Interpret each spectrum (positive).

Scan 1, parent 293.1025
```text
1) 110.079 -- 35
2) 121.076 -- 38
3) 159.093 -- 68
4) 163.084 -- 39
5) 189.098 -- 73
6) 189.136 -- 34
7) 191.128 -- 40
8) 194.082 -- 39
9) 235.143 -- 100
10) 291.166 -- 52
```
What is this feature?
Tentative composition C15H17O6+. A better scan would help confirm this. Much of the strong signal is not assigned to this ion. Eluted at 4.3 min.

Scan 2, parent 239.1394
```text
1) 84.080 -- 13 = C5H10N+
2) 132.081 -- 6 = C9H10N+
3) 133.085 -- 7
4) 136.039 -- 10 = C7H6NO2+
5) 148.111 -- 100 = C10H14N+ loss of C2H5NO3
6) 149.114 -- 12
7) 166.122 -- 16 = C10H16NO+ loss of C2H3NO2
8) 175.123 -- 28 = C11H15N2+ loss of CH2O2 + H2O
9) 211.142 -- 9
10) 222.076 -- 10
```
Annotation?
Likely formula C12H18N2O3 ([M+H]+, ion C12H19N2O3+). Likely class: Carboxylic acids and derivatives. Eluted at 4.2 min.
Candidates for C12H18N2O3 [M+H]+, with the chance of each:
  2-amino-6-(2-formyl-5-methylpyrrol-1-yl)hexanoic acid, Cc1ccc(C=O)n1CCCCC(N)C(=O)O (in silico): 17%
  something else: 83%

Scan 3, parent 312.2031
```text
1) 162.114 -- 16 = C10H14N2+•
2) 163.122 -- 72 = C10H15N2+
3) 175.122 -- 25 = C11H15N2+
4) 189.138 -- 15 = C12H17N2+
5) 217.134 -- 43 = C13H17N2O+ loss of CH9N3O2
6) 222.171 -- 17 = C11H20N5+ loss of C3H6O3
7) 235.144 -- 36 = C13H19N2O2+ loss of CH7N3O
8) 253.155 -- 100 = C13H21N2O3+ loss of CH5N3
9) 260.138 -- 18
10) 312.202 -- 24 = C14H26N5O3+ (precursor)
```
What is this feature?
Tentative composition C14H26N5O3+. Eluted at 3.4 min.

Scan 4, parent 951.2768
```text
1) 147.044 -- 61 = C9H7O2+
2) 148.048 -- 13
3) 209.044 -- 90 = C10H9O5+
4) 293.102 -- 78 = C15H17O6+
5) 317.065 -- 100 = C16H13O7+
6) 318.070 -- 21
7) 335.075 -- 90 = C16H15O8+
8) 336.082 -- 23 = C16H16O8+•
9) 479.119 -- 17 = C22H23O12+
10) 787.215 -- 17 = C30H43O24+
```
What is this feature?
Tentative composition C43H51O24+. Eluted at 4.6 min.

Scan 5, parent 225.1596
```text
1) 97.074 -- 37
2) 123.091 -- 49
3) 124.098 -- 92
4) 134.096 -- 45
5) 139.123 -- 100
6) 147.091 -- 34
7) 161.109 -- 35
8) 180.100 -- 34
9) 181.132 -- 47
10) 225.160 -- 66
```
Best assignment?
Tentative composition C12H21N2O2+. Eluted at 3.8 min.

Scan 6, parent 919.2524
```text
1) 303.051 -- 100 = C15H11O7+
2) 304.054 -- 20
3) 465.103 -- 13 = C21H21O12+
4) 466.106 -- 4
5) 757.196 -- 10 = C36H37O18+
6) 758.202 -- 7
7) 919.249 -- 8 = C42H47O23+ (precursor)
```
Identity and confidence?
Tentatively Delphinidin-3-coumaroyl rutinoside-5-glucoside, CC1OC(OCC2OC(Oc3cc4c(OC5OC(CO)C(O)C(O)C5O)cc(O)cc4[o+]c3-c3cc(O)c(O)c(O)c3)C(O)C(O)C2O)C(O)C(O)C1OC(=O)C=Cc1ccc(O)cc1 or a related isomer (C42H47O23, [M]+). Likely class: Flavonoids. Eluted at 4.7 min.
Candidates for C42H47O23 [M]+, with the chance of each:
  Delphinidin-3-coumaroyl rutinoside-5-glucoside, CC1OC(OCC2OC(Oc3cc4c(OC5OC(CO)C(O)C(O)C5O)cc(O)cc4[o+]c3-c3cc(O)c(O)c(O)c3)C(O)C(O)C2O)C(O)C(O)C1OC(=O)C=Cc1ccc(O)cc1: 54%
  CC1OC(OCC2OC(Oc3cc4c(OC5OC(CO)C(O)C(O)C5O)cc(O)cc4[o+]c3-c3cc(O)c(O)c(O)c3)C(O)C(O)C2O)C(O)C(OC(=O)C=Cc2ccc(O)cc2)C1O: 4%
  something else: 42%

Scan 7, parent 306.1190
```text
1) 111.007 -- 36 = C5H3O3+
2) 128.033 -- 65 = C5H6NO3+
3) 129.017 -- 41 = C5H5O4+
4) 138.017 -- 48 = C6H4NO3+
5) 139.003 -- 43
6) 147.091 -- 35
7) 156.026 -- 43
8) 196.095 -- 100
9) 219.112 -- 47
10) 224.092 -- 44 = C11H14NO4+ loss of CH6O4
```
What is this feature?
Tentative composition C12H20NO8+. A better scan would help confirm this. Eluted at 4.0 min.

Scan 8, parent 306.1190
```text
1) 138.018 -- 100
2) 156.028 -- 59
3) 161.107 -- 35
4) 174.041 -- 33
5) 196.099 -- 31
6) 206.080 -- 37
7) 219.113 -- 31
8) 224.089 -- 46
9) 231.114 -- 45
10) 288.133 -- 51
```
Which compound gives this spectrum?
Tentative composition C12H20NO8+. A better scan would help confirm this. Eluted at 4.0 min.

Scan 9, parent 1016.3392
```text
1) 147.044 -- 23 = C9H7O2+
2) 293.102 -- 37 = C15H17O6+
3) 317.065 -- 13 = C16H13O7+
4) 382.128 -- 13 = C21H20NO6+
5) 400.139 -- 100 = C21H22NO7+
6) 401.142 -- 24
7) 562.192 -- 42 = C27H32NO12+
8) 563.194 -- 12
9) 724.243 -- 10 = C33H42NO17+
10) 1016.339 -- 38 = C48H58NO23+ (precursor)
```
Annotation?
Tentative composition C48H58NO23+. Likely class: Flavonoids. Eluted at 4.6 min.

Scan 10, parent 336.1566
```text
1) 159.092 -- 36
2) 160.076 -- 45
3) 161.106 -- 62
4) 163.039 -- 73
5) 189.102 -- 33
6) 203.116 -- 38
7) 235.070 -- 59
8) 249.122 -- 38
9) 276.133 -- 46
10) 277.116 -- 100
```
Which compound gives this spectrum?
No annotation. Eluted at 4.1 min.

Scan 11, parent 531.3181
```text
1) 123.043 -- 4
2) 165.054 -- 6 = C9H9O3+ (piece *C(=O)CCc1ccc(O)c(O)c1)
3) 222.113 -- 100 = C12H16NO3+ (piece *CCCNC(=O)CCc1ccc(O)c(O)c1)
4) 223.115 -- 15
5) 293.187 -- 74 = C16H25N2O3+ (piece *CCCCNCCCNC(=O)CCc1ccc(O)c(O)c1)
6) 294.189 -- 17
7) 531.317 -- 20 = C28H43N4O6+ (precursor)
```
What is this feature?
Likely Kukoamine A, O=C(CCc1ccc(O)c(O)c1)NCCCNCCCCNCCCNC(=O)CCc1ccc(O)c(O)c1 (C28H42N4O6, [M+H]+). Eluted at 3.8 min.
Candidates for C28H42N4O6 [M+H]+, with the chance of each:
  Kukoamine A, O=C(CCc1ccc(O)c(O)c1)NCCCNCCCCNCCCNC(=O)CCc1ccc(O)c(O)c1: 80%
  Kukoamine B, NCCCN(CCCCNCCCNC(=O)CCc1ccc(O)c(O)c1)C(=O)CCc1ccc(O)c(O)c1: 14%
  something else: 6%

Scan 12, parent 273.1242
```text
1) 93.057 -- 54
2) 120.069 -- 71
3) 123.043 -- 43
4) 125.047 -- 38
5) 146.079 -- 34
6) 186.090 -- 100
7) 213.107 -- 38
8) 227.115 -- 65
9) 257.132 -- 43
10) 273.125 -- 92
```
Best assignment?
Likely formula C15H16N2O3 ([M+H]+, ion C15H17N2O3+). Eluted at 3.9 min.

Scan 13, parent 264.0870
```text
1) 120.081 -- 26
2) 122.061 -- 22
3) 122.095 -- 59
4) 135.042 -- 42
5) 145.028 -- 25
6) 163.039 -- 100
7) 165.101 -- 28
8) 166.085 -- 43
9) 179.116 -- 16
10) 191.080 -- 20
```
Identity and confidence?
The ion is C13H14NO5+. Eluted at 3.5 min.

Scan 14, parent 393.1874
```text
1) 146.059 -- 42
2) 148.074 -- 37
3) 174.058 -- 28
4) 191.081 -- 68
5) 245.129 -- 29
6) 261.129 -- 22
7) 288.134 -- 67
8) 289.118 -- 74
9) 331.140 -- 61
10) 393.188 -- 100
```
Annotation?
No annotation. Eluted at 3.5 min.

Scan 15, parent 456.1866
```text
1) 119.049 -- 8 = C8H7O+
2) 128.072 -- 5
3) 129.055 -- 7 = C6H9O3+
4) 145.071 -- 4
5) 146.081 -- 14 = C6H12NO3+
6) 147.044 -- 100 = C9H7O2+
7) 148.048 -- 7
8) 212.090 -- 6 = C10H14NO4+
9) 256.117 -- 5 = C12H18NO5+
10) 293.102 -- 19 = C15H17O6+
```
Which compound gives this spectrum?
Likely formula C21H29NO10 ([M+H]+, ion C21H30NO10+). Eluted at 4.4 min.

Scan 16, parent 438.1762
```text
1) 119.049 -- 11 = C8H7O+
2) 146.078 -- 10
3) 147.044 -- 100 = C9H7O2+
4) 148.045 -- 13
5) 175.085 -- 12
6) 184.076 -- 9 = C12H10NO+
7) 194.084 -- 11
8) 212.096 -- 10
9) 220.092 -- 9
10) 278.129 -- 14 = C19H18O2+•
```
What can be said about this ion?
Likely formula C21H24O9 ([M+NH4]+, ion C21H28NO9+). A better scan would help confirm this. Eluted at 4.4 min.

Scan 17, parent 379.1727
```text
1) 163.047 -- 35
2) 177.099 -- 30
3) 205.096 -- 64 = C11H13N2O2+
4) 231.115 -- 23
5) 247.117 -- 19 = C12H15N4O2+
6) 264.147 -- 26
7) 303.096 -- 52
8) 320.124 -- 27 = C15H18N3O5+ loss of CH5N3
9) 362.146 -- 100 = C16H20N5O5+ loss of NH3
10) 379.171 -- 28 = C16H23N6O5+ (precursor)
```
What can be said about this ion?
Likely formula C16H22N6O5 ([M+H]+, ion C16H23N6O5+). Eluted at 3.3 min.

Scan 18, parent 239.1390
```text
1) 135.090 -- 20
2) 146.083 -- 29 = C9H10N2+•
3) 161.107 -- 91 = C10H13N2+ loss of C2H6O3
4) 162.111 -- 17
5) 164.033 -- 11
6) 175.124 -- 10 = C11H15N2+ loss of CH2O2 + H2O
7) 179.118 -- 100 = C10H15N2O+ loss of C2H4O2
8) 180.120 -- 23
9) 203.121 -- 18
10) 221.131 -- 22
```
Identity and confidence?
Likely formula C12H18N2O3 ([M+H]+, ion C12H19N2O3+). Eluted at 3.4 min.

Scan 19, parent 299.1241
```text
1) 148.075 -- 17 = C9H10NO+
2) 150.091 -- 19 = C9H12NO+
3) 160.039 -- 17 = C9H6NO2+
4) 160.075 -- 18 = C10H10NO+
5) 166.086 -- 21 = C9H12NO2+
6) 176.071 -- 20 = C10H10NO2+
7) 178.086 -- 48 = C10H12NO2+
8) 194.081 -- 100 = C10H12NO3+
9) 222.076 -- 52 = C11H12NO4+ loss of C2H7NO2
10) 246.076 -- 24 = C13H12NO4+ loss of 2 H2O + NH3
```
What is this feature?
Tentative composition C13H19N2O6+. Eluted at 3.5 min.

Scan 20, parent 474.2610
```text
1) 123.044 -- 10 = C7H7O2+ (piece *Cc1ccc(O)c(O)c1)
2) 165.055 -- 12 = C9H9O3+ (piece *C(=O)CCc1ccc(O)c(O)c1)
3) 222.113 -- 100 = C12H16NO3+ (piece *CCCNC(=O)CCc1ccc(O)c(O)c1)
4) 223.116 -- 12
5) 236.128 -- 8 = C13H18NO3+ (piece *CCCCNC(=O)CCc1ccc(O)c(O)c1)
6) 293.186 -- 3
7) 474.260 -- 34 = C25H36N3O6+ (precursor)
```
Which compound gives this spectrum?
Likely Di-dihydrocaffeoyl spermidine, O=C(CCc1ccc(O)c(O)c1)NCCCCNCCCNC(=O)CCc1ccc(O)c(O)c1 (C25H35N3O6, [M+H]+). Likely class: Phenols. Eluted at 4.3 min.
Candidates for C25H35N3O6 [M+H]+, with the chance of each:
  Di-dihydrocaffeoyl spermidine, O=C(CCc1ccc(O)c(O)c1)NCCCCNCCCNC(=O)CCc1ccc(O)c(O)c1: 80%
  NCCCCN(CCCNC(=O)CCc1ccc(O)c(O)c1)C(=O)CCc1ccc(O)c(O)c1: 6%
  NCCCNCCCCN(C(=O)CCc1ccc(O)c(O)c1)C(=O)CCc1ccc(O)c(O)c1: 3%
  NCCCN(CCCCNC(=O)CCc1ccc(O)c(O)c1)C(=O)CCc1ccc(O)c(O)c1: 3%
  something else: 8%

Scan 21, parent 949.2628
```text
1) 147.043 -- 8 = C9H7O2+
2) 209.044 -- 12 = C10H9O5+
3) 293.102 -- 9 = C15H17O6+
4) 317.066 -- 100 = C16H13O7+
5) 318.069 -- 21
6) 335.076 -- 12 = C16H15O8+
7) 479.119 -- 17 = C22H23O12+
8) 787.208 -- 13 = C37H39O19+
9) 788.212 -- 6
10) 949.260 -- 12 = C43H49O24+ (precursor)
```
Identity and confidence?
Tentatively COc1cc(-c2[o+]c3cc(O)cc(OC4OC(CO)C(O)C(O)C4O)c3cc2OC2OC(COC3OC(C)C(OC(=O)C=Cc4ccc(O)c(O)c4)C(O)C3O)C(O)C(O)C2O)cc(O)c1O or a related isomer (C43H49O24, [M]+). Likely class: Flavonoids. Eluted at 4.6 min.
Candidates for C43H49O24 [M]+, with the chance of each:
  COc1cc(-c2[o+]c3cc(O)cc(OC4OC(CO)C(O)C(O)C4O)c3cc2OC2OC(COC3OC(C)C(OC(=O)C=Cc4ccc(O)c(O)c4)C(O)C3O)C(O)C(O)C2O)cc(O)c1O: 38%
  COc1cc(-c2[o+]c3cc(O)cc(OC4OC(CO)C(O)C(O)C4O)c3cc2OC2OC(COC3OC(C)C(O)C(O)C3O)C(O)C(OC(=O)C=Cc3ccc(O)c(O)c3)C2O)cc(O)c1O: 6%
  something else: 56%

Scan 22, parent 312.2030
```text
1) 162.114 -- 17 = C10H14N2+•
2) 163.122 -- 64 = C10H15N2+
3) 175.121 -- 32
4) 189.138 -- 18 = C12H17N2+
5) 217.132 -- 44 = C13H17N2O+ loss of CH9N3O2
6) 222.171 -- 22 = C11H20N5+ loss of C3H6O3
7) 235.143 -- 42 = C13H19N2O2+ loss of CH7N3O
8) 253.155 -- 100 = C13H21N2O3+ loss of CH5N3
9) 260.138 -- 20
10) 312.203 -- 25 = C14H26N5O3+ (precursor)
```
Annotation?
Tentative composition C14H26N5O3+. Eluted at 3.5 min.

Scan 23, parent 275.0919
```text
1) 83.050 -- 24 = C5H7O+
2) 107.049 -- 51 = C7H7O+
3) 119.048 -- 35 = C8H7O+
4) 123.043 -- 27 = C7H7O2+
5) 147.044 -- 100 = C9H7O2+
6) 169.046 -- 20
7) 169.063 -- 23
8) 173.060 -- 41 = C11H9O2+
9) 187.075 -- 28 = C12H11O2+ loss of C3H4O3
10) 219.112 -- 22
```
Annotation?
Likely formula C15H14O5 ([M+H]+, ion C15H15O5+). Eluted at 4.6 min.

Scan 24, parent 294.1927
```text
1) 147.091 -- 25 = C9H11N2+
2) 173.108 -- 23 = C11H13N2+
3) 175.123 -- 26 = C11H15N2+
4) 187.122 -- 45 = C12H15N2+
5) 189.139 -- 74 = C12H17N2+
6) 204.126 -- 25 = C12H16N2O+•
7) 205.132 -- 19 = C12H17N2O+ loss of C2H7N3O
8) 217.134 -- 100 = C13H17N2O+ loss of CH7N3O
9) 235.144 -- 85 = C13H19N2O2+ loss of CH5N3
10) 294.192 -- 21 = C14H24N5O2+ (precursor)
```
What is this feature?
Likely formula C14H23N5O2 ([M+H]+, ion C14H24N5O2+). A better scan would help confirm this. Eluted at 3.9 min.

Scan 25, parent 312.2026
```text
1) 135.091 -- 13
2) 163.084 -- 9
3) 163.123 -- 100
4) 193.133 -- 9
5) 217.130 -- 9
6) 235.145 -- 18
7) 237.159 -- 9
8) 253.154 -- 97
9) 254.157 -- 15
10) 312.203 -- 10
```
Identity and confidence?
Ranked ion formulas (unconfirmed): C14H26N5O3+, score 0.86. Top candidate: [M+H]+ of C14H25N5O3. Under C14H26N5O3+: peaks explained: 253.154 C13H21N2O3+, 237.159 C13H21N2O2+, 235.145 C13H19N2O2+, 217.130 C8H17N4O3+, 193.133 C11H17N2O+, 163.123 C10H15N2+, 163.084 C4H11N4O3+, 135.091 C8H11N2+. Eluted at 3.4 min.

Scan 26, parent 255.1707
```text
1) 122.081 -- 28 = C4H12NO3+
2) 123.091 -- 29 = C7H11N2+
3) 124.037 -- 33
4) 135.092 -- 33 = C8H11N2+
5) 147.090 -- 62
6) 149.108 -- 41 = C9H13N2+
7) 165.138 -- 100 = C10H17N2+ loss of C3H6O3
8) 177.140 -- 30 = C11H17N2+ loss of C2H6O3
9) 219.153 -- 40
10) 237.162 -- 33
```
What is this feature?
Tentative composition C13H23N2O3+. A better scan would help confirm this. Eluted at 4.7 min.

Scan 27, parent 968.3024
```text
1) 147.043 -- 14 = C9H7O2+
2) 293.101 -- 20 = C15H17O6+
3) 317.066 -- 100 = C16H13O7+
4) 318.068 -- 18
5) 335.077 -- 8 = C16H15O8+
6) 479.119 -- 27 = C22H23O12+
7) 771.211 -- 22 = C37H39O18+
8) 772.213 -- 10
9) 933.266 -- 21 = C43H49O23+ loss of H2O + NH3
10) 934.271 -- 8
```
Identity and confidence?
Tentative composition C43H54NO24+. Eluted at 4.8 min.

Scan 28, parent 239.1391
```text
1) 106.065 -- 27 = C7H8N+
2) 111.055 -- 26 = C5H7N2O+
3) 118.062 -- 27
4) 132.069 -- 27 = C8H8N2+•
5) 148.111 -- 100 = C10H14N+ loss of C2H5NO3
6) 152.106 -- 39 = C9H14NO+ loss of C3H5NO2
7) 161.072 -- 37
8) 175.122 -- 55 = C11H15N2+ loss of CH2O2 + H2O
9) 179.081 -- 41 = C9H11N2O2+ loss of C3H8O
10) 197.091 -- 48 = C9H13N2O3+ loss of C3H6
```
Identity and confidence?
Likely formula C12H18N2O3 ([M+H]+, ion C12H19N2O3+). A better scan would help confirm this. Eluted at 4.3 min.
Candidates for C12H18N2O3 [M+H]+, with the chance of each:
  2-amino-6-(2-formyl-5-methylpyrrol-1-yl)hexanoic acid, Cc1ccc(C=O)n1CCCCC(N)C(=O)O (in silico): 13%
  something else: 87%

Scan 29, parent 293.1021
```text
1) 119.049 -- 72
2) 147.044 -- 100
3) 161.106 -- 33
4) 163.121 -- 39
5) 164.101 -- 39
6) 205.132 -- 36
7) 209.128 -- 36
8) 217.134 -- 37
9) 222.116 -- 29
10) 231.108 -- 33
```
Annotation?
Precursor loses C6H10O4 to 147.044. Eluted at 4.4 min.

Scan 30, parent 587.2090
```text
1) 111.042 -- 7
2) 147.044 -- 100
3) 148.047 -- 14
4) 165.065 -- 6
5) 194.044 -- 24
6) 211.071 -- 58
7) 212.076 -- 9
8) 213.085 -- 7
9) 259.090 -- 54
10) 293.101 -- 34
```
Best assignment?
Ranked ion formulas (unconfirmed): C25H35N2O14+, score 0.20. Eluted at 4.5 min.

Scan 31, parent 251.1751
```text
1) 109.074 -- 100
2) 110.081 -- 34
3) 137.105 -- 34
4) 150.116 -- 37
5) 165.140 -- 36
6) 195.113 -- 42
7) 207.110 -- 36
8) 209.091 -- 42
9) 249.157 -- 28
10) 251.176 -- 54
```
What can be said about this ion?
Precursor loses C4H8 to 195.113. Eluted at 4.5 min.

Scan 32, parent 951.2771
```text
1) 147.044 -- 73 = C9H7O2+
2) 209.044 -- 100 = C10H9O5+
3) 210.047 -- 13
4) 213.089 -- 10
5) 293.103 -- 69 = C15H17O6+
6) 294.109 -- 12
7) 317.067 -- 46 = C16H13O7+
8) 318.070 -- 11
9) 335.077 -- 79 = C16H15O8+
10) 336.079 -- 14
```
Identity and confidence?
Tentative composition C43H51O24+. Eluted at 4.6 min.

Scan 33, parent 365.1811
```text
1) 146.060 -- 26 = C9H8NO+
2) 148.073 -- 28
3) 191.082 -- 28 = C10H11N2O2+
4) 192.065 -- 26 = C10H10NO3+
5) 257.125 -- 33 = C10H17N4O4+
6) 274.155 -- 66 = C15H20N3O2+ loss of C2H5NO3
7) 302.147 -- 100 = C16H20N3O3+ loss of CH5NO2
8) 303.153 -- 28
9) 320.160 -- 35 = C16H22N3O4+ loss of CH3NO
10) 363.188 -- 41
```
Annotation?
Tentative composition C17H25N4O5+. A better scan would help confirm this. Eluted at 3.7 min.

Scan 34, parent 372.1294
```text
1) 117.033 -- 5 = C8H5O+
2) 135.044 -- 9 = C8H7O2+
3) 145.029 -- 15 = C9H5O2+
4) 163.039 -- 100 = C9H7O3+
5) 164.042 -- 11
```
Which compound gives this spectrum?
Tentatively Chlorogenic Acid, O=C(C=Cc1ccc(O)c(O)c1)OC1CC(O)(C(=O)O)CC(O)C1O or a related isomer (C16H18O9, [M+NH4]+). Another ion of the same compound would help confirm this. Eluted at 4.1 min.

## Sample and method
Species: Solanum tuberosum
Instrument: maXis Impact
Preparation in this study: Potato samples processed by six cooking methods, extracted, 5 ul injected on C18 reversed-phase UHPLC, Bruker maXis Impact, positive-mode LC-MS/MS.
Flesh color: Purple
Strain: Purple Majesty
Treatment: Chips
Method: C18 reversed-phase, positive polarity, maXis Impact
Material: potato tuber
Project: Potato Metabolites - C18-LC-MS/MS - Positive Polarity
Keywords: Potato metabolites
Repository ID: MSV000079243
